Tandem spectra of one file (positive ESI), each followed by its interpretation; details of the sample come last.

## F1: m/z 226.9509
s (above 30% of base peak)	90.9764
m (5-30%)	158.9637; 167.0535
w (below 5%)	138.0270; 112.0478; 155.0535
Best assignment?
Likely salt cluster ion: C3HO4F3Na3+. Confidence 0.97. Eluted at 0.3 min.

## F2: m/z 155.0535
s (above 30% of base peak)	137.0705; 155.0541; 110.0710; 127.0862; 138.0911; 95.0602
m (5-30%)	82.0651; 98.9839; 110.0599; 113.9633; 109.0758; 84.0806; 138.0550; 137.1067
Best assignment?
Tentative composition C3H8N4NaO2+. The call may need more than this one scan. Eluted at 0.4 min.

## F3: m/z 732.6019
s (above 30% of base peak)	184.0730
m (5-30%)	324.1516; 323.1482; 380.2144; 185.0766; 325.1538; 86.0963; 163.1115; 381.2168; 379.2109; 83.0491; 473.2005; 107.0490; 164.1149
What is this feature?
Fragments with one fitting formula: 163.1115 C11H15O+, 107.0490 C7H7O+, 86.0963 C5H12N+, 83.0491 C5H7O+. Eluted at 6.9 min.

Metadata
Sample origin: Homo sapiens
Acquired on: Q Exactive
Study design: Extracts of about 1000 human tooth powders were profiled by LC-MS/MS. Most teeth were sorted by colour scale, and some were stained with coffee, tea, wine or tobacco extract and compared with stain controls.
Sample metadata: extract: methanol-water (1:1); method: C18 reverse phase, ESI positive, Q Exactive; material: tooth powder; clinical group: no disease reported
Study: phase2 1000 teeth
MassIVE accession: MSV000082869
